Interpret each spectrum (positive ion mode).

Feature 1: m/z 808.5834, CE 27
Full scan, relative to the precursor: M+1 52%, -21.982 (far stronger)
86.096 : 14.7 C5H12N+ | 146.981 : 60.5 C2H5NaO4P+ | 465.233 : 3.4 | 603.531 : 25.7 | 625.512 : 100.0 | 749.504 : 39.2 C41H75NaO8P+ loss of C3H9N | 808.577 : 24.8 C44H84NNaO8P+ (precursor)
What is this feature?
C44H84NNaO8P+; most likely C44H84NO8P as [M+Na]+. No structure assigned. Class: Glycerophospholipids. Confidence 0.71. Retention 766 s.

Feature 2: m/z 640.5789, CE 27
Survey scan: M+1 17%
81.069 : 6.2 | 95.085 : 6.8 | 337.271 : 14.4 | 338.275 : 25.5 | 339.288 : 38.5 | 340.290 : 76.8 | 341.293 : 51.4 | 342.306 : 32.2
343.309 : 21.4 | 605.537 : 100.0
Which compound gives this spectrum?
Ion formula probably C39H76NO5+. Class: Glycerolipids. What was isolated is the M+2 isotope of that ion. Confidence 0.87. Retention 766 s.

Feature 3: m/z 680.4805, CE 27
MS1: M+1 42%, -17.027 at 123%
380.285 : 10.3 | 381.288 : 7.9 | 382.301 : 6.3 | 383.304 : 5.8 | 439.200 : 5.2 C26H32O4P+ | 495.263 : 65.3 C30H40O4P+ | 551.325 : 100.0 C34H48O4P+ | 603.522 : 5.6
607.387 : 73.2 C38H56O4P+ loss of C4H11N | 663.449 : 29.3 C42H64O4P+ loss of NH3
Which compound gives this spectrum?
[M+NH4]+ of C42H63O4P; probably Tris(2,4-di-tert-butylphenyl)phosphate, CC(C)(C)c1ccc(OP(=O)(Oc2ccc(C(C)(C)C)cc2C(C)(C)C)Oc2ccc(C(C)(C)C)cc2C(C)(C)C)c(C(C)(C)C)c1 or a near isomer. Confidence 0.74. Retention 750 s.
Candidates for C42H63O4P [M+NH4]+, with the chance of each: Tris(2,4-di-tert-butylphenyl)phosphate, CC(C)(C)c1ccc(OP(=O)(Oc2ccc(C(C)(C)C)cc2C(C)(C)C)Oc2ccc(C(C)(C)C)cc2C(C)(C)C)c(C(C)(C)C)c1 (0.35); tris(3,5-ditert-butylphenyl) phosphate, CC(C)(C)c1cc(OP(=O)(Oc2cc(C(C)(C)C)cc(C(C)(C)C)c2)Oc2cc(C(C)(C)C)cc(C(C)(C)C)c2)cc(C(C)(C)C)c1 (0.04); not listed (0.61)

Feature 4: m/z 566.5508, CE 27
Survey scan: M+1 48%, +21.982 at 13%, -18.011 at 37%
196.205 : 9.5 C13H26N+ | 208.205 : 100.0 C14H26N+ | 226.215 : 12.6 C14H28NO+ | 236.236 : 4.8 C16H30N+ | 282.277 : 9.7 C18H36NO+ | 283.281 : 4.9 | 299.304 : 3.7 | 310.308 : 8.9 C20H40NO+
311.311 : 6.0 | 548.536 : 7.2 C36H70NO2+ loss of H2O
What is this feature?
A weak lead: Cer 36:1;O2, C36H71NO3, [M+H]+. This scan alone may not settle the call. Confidence 0.60. Retention 757 s.

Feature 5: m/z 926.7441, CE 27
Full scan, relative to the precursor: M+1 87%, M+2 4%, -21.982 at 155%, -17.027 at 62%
81.070 : 8.5 C6H9+ | 95.085 : 7.7 C7H11+ | 109.101 : 5.6 C8H13+ | 123.116 : 4.9 C9H15+ | 263.235 : 5.2 C18H31O+ | 275.199 : 12.7 C18H27O2+ | 293.209 : 100.0 C18H29O3+ | 337.272 : 6.6 C21H37O3+
599.499 : 42.9 C39H67O4+ | 629.474 : 70.9 C39H65O6+
What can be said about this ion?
Ion formula probably C57H100NO8+. Retention 763 s.

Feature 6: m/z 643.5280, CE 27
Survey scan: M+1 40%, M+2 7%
305.242 : 0.6 C18H34NaO2+ | 337.272 : 0.9 | 339.287 : 1.8 | 341.302 : 0.6 C21H41O3+ | 359.252 : 1.0 C21H36NaO3+ | 361.269 : 1.5 | 643.523 : 100.0 C39H72NaO5+ (precursor)
What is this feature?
C39H72NaO5+; most likely C39H72O5 as [M+Na]+. No structure assigned. Class: Glycerolipids. Confidence 0.94. Retention 766 s.

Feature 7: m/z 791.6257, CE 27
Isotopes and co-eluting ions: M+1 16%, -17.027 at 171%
86.096 : 3.3 | 184.072 : 100.0 C5H15NO4P+ | 185.076 : 34.1 | 186.076 : 20.8 | 187.080 : 2.9 | 791.620 : 2.7 C43H88N2O8P+ (precursor)
Best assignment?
Ion formula probably C43H88N2O8P+. Another ion of the same compound would help confirm this. Confidence 0.54. Retention 760 s.

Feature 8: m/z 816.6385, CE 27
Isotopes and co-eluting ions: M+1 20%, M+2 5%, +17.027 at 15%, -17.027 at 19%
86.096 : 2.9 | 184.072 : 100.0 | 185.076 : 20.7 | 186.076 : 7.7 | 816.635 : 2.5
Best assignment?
Probably PC 38:2, C46H88NO8P, as [M+H]+. What was isolated is the M+2 isotope of that ion. Confidence 0.78. Retention 763 s.

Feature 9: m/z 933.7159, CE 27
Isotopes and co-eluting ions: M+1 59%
335.217 : 5.0 | 600.502 : 3.0 | 601.509 : 2.7 C37H70NaO4+ | 602.516 : 4.1 | 616.498 : 4.1 | 617.504 : 3.4 C37H70NaO5+ | 618.511 : 4.9 | 637.476 : 11.5
653.471 : 13.8 | 933.709 : 100.0 C57H98NaO8+ (precursor)
What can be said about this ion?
Ion formula probably C57H98NaO8+. Retention 758 s.

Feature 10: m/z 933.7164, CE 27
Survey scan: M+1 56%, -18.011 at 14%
95.085 : 2.1 C7H11+ | 335.217 : 9.3 | 601.509 : 2.0 C37H70NaO4+ | 602.516 : 2.5 | 616.497 : 3.8 | 617.505 : 2.9 C37H70NaO5+ | 618.511 : 4.3 | 637.477 : 7.3
653.471 : 17.0 | 933.709 : 100.0 C57H98NaO8+ (precursor)
Best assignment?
Ion formula probably C57H98NaO8+. Retention 764 s.

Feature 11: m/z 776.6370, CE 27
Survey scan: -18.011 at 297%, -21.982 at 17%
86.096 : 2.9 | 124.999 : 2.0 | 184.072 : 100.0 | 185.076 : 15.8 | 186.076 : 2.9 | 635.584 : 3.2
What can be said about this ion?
Probably SM 38:1;O3, C43H88N2O7P, as [M]+. What was isolated is the M+1 isotope of that ion. Confidence 0.77. Retention 754 s.

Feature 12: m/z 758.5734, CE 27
85.101 : 16.1 C6H13+ | 86.096 : 2.5 | 99.116 : 3.2 | 184.072 : 100.0 C5H15NO4P+ | 185.076 : 5.7 | 306.277 : 4.3 C20H36NO+ | 337.272 : 3.3 | 338.275 : 5.1
339.278 : 2.6 | 617.583 : 76.3 C41H77O3+
Identity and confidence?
C42H81NO8P+; most likely C42H80NO8P as [M+H]+. No structure assigned. Class: Glycerophospholipids. Confidence 0.80. The spectrum may be mixed. Retention 764 s.

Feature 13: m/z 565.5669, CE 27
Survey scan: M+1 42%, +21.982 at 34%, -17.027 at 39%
247.240 : 3.2 | 265.251 : 5.4 C18H33O+ | 281.293 : 56.6 C18H37N2+ | 282.277 : 97.4 C18H36NO+ | 299.304 : 64.4 C18H39N2O+ | 309.324 : 57.2 C20H41N2+ | 310.308 : 100.0 C20H40NO+ | 327.335 : 63.6 C20H43N2O+
547.552 : 3.7 | 565.563 : 31.2 C36H73N2O2+ (precursor)
Best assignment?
[M+H]+ of C36H72N2O2; a weak lead is N-[2-(hexadecanoylamino)ethyl]octadecanamide, CCCCCCCCCCCCCCCCCC(=O)NCCNC(=O)CCCCCCCCCCCCCCC or something close to it. Class: Fatty Acyls. Confidence 0.52. Retention 750 s.
Candidates for C36H72N2O2 [M+H]+, with the chance of each: N-[2-(hexadecanoylamino)ethyl]octadecanamide, CCCCCCCCCCCCCCCCCC(=O)NCCNC(=O)CCCCCCCCCCCCCCC (0.42); not listed (0.58)

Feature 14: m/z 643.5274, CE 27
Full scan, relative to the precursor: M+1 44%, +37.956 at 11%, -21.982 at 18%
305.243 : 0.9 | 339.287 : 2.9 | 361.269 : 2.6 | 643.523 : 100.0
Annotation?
C39H72NaO5+; most likely C39H72O5 as [M+Na]+. No structure assigned. Confidence 0.99. Retention 751 s.

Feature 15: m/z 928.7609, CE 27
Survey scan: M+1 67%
81.070 : 49.1 C6H9+ | 95.085 : 64.4 C7H11+ | 109.101 : 46.9 C8H13+ | 277.214 : 67.1 C18H29O2+ | 279.230 : 43.1 C18H31O2+ | 337.271 : 60.8 C21H37O3+ | 599.500 : 94.1 C39H67O4+ | 613.479 : 54.0 C39H65O5+
615.495 : 100.0 C39H67O5+ | 631.489 : 85.5 C39H67O6+
Annotation?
Ion formula probably C57H102NO8+. Retention 764 s.

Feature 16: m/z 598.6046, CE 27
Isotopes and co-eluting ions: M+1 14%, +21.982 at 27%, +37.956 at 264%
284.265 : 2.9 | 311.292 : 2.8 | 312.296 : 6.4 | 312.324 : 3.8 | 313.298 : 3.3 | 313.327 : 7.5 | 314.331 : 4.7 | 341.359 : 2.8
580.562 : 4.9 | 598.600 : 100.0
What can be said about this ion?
Ion formula probably C38H78NO3+. What was isolated is the M+2 isotope of that ion. Retention 763 s.

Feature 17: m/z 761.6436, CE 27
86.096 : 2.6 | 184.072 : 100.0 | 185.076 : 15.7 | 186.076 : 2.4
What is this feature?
Lipid SM 38:1;O2 (C43H87N2O6P, [M+H]+); chains and positions are not fixed. What was isolated is the M+2 isotope of that ion. Confidence 0.92. The spectrum may be mixed. Retention 763 s.

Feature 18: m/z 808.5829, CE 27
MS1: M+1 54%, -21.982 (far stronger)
86.096 : 13.7 C5H12N+ | 146.981 : 61.0 C2H5NaO4P+ | 227.126 : 2.5 | 465.235 : 3.8 | 509.380 : 3.9 | 603.530 : 27.9 | 625.512 : 100.0 | 749.504 : 40.3 C41H75NaO8P+ loss of C3H9N
808.577 : 26.6 C44H84NNaO8P+ (precursor)
What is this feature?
C44H84NNaO8P+; most likely C44H84NO8P as [M+Na]+. No structure assigned. Class: Glycerophospholipids. Confidence 0.71. Retention 759 s.

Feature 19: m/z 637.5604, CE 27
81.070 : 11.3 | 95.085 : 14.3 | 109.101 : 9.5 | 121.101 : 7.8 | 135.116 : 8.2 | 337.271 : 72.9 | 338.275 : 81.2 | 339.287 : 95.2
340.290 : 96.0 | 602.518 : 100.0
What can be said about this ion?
Ion formula probably C39H74NO5+. Retention 759 s.

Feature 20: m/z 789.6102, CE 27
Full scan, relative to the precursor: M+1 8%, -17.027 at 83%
86.096 : 3.2 | 184.072 : 100.0 C5H15NO4P+ | 185.076 : 23.0 | 186.076 : 14.7 | 789.605 : 2.3 C43H86N2O8P+ (precursor)
Annotation?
Ion formula probably C43H86N2O8P+. Retention 753 s.

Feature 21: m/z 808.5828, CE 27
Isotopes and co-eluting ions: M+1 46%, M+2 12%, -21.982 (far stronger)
86.096 : 13.2 C5H12N+ | 146.981 : 58.2 C2H5NaO4P+ | 227.126 : 8.5 | 465.235 : 3.1 | 491.369 : 3.0 | 509.380 : 13.3 | 603.531 : 29.2 | 625.513 : 100.0
749.505 : 34.9 C41H75NaO8P+ loss of C3H9N | 808.577 : 23.6 C44H84NNaO8P+ (precursor)
Annotation?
C44H84NNaO8P+; most likely C44H84NO8P as [M+Na]+. No structure assigned. Confidence 0.71. Retention 751 s.

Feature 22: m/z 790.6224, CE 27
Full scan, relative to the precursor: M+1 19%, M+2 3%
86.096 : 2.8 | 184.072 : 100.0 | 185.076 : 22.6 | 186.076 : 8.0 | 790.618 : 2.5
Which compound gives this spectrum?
Probably PC 36:1, C44H86NO8P, as [M+H]+. What was isolated is the M+2 isotope of that ion. Confidence 0.79. Retention 759 s.

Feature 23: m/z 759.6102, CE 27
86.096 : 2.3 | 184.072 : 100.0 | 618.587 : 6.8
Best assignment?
The ion is C43H85NO7P+. Class: Glycerophospholipids. What was isolated is the M+1 isotope of that ion. Confidence 0.97. The spectrum may be mixed. Retention 764 s.

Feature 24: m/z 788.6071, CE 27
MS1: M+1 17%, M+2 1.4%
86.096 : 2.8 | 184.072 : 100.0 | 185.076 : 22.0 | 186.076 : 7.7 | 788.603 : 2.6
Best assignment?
Ion formula probably C44H85NO8P+. What was isolated is the M+2 isotope of that ion. Confidence 0.79. Retention 753 s.

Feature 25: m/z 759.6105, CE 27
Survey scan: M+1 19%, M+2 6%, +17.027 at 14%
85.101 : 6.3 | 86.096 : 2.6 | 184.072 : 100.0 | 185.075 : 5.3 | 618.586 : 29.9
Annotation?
The ion is C43H85NO7P+. What was isolated is the M+1 isotope of that ion. Confidence 0.95. Retention 756 s.

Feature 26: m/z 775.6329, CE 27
86.096 : 2.7 | 184.072 : 100.0 C5H15NO4P+ | 185.076 : 7.0 | 634.581 : 17.5 C37H81NO4P+
Best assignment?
Probably SM 38:1;O3, C43H88N2O7P, as [M]+. Confidence 0.84. The spectrum may be mixed. Retention 763 s.

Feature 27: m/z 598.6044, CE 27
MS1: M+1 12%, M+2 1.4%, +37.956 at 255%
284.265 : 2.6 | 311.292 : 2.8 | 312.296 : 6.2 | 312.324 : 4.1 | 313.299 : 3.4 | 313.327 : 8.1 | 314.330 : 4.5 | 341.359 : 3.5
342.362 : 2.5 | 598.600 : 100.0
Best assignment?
The ion is C38H78NO3+. What was isolated is the M+2 isotope of that ion. Retention 755 s.

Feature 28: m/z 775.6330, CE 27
86.096 : 2.8 | 184.072 : 100.0 C5H15NO4P+ | 185.076 : 5.6 | 634.581 : 13.8 C37H81NO4P+
What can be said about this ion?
Probably SM 38:1;O3, C43H88N2O7P, as [M]+. Confidence 0.85. The spectrum may be mixed. Retention 755 s.

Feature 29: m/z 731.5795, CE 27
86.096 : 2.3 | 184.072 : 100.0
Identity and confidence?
The ion is C41H81NO7P+. Class: Glycerophospholipids. What was isolated is the M+1 isotope of that ion. Confidence 0.96. The spectrum may be mixed. Retention 757 s.

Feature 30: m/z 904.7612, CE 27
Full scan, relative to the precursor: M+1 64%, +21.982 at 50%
81.069 : 30.2 C6H9+ | 95.085 : 26.5 C7H11+ | 277.214 : 67.7 C18H29O2+ | 489.354 : 34.2 C30H49O5+ | 575.500 : 100.0 C37H67O4+ | 589.479 : 79.5 C37H65O5+ | 591.494 : 44.3 C37H67O5+ | 613.478 : 83.3
631.489 : 24.5 C39H67O6+ | 745.593 : 25.2 C46H81O7+
Annotation?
Ion formula probably C55H102NO8+. Retention 765 s.

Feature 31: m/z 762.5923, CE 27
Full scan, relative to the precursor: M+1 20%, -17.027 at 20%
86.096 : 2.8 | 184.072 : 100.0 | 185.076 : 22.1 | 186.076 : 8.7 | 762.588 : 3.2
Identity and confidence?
Probably PC 34:1, C42H82NO8P, as [M+H]+. What was isolated is the M+2 isotope of that ion. Confidence 0.87. Retention 753 s.

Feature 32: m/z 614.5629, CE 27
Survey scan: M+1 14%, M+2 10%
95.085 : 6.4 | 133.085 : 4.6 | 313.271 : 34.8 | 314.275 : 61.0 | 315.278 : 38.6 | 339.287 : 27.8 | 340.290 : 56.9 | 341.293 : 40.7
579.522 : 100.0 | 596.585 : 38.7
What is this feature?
Ion formula probably C37H74NO5+. What was isolated is the M+2 isotope of that ion. Confidence 0.80. Retention 757 s.

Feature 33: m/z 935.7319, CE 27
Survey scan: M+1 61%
103.968 : 3.2 | 103.972 : 1.3 | 335.216 : 0.7 | 337.233 : 10.7 | 599.498 : 0.7 | 621.483 : 0.7 | 639.489 : 0.9 C39H68NaO5+ | 653.471 : 1.2
655.486 : 18.3 | 935.724 : 100.0 C57H100NaO8+ (precursor)
Best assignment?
Ion formula probably C57H100NaO8+. Retention 760 s.

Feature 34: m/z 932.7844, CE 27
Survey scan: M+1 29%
81.069 : 28.5 C6H9+ | 95.085 : 41.4 C7H11+ | 109.101 : 31.6 C8H13+ | 279.230 : 30.5 C18H31O2+ | 337.271 : 24.7 C21H37O3+ | 599.500 : 34.4 C39H67O4+ | 601.510 : 52.4 | 615.493 : 52.7 C39H67O5+
616.497 : 54.7 | 617.504 : 100.0
Identity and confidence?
The ion is C57H106NO8+. This scan alone may not settle the call. Confidence 0.95. Retention 767 s.

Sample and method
Source: Helicoverpa armigera
MS platform: Thermo Fusion Tribrid Orbitrap
Material: whole larvae
Time: early response (0.5-6 h)
Treatment: artificial diet (control)
Method: positive mode
Medium: artificial diet
This injection: sample source: Early
Project: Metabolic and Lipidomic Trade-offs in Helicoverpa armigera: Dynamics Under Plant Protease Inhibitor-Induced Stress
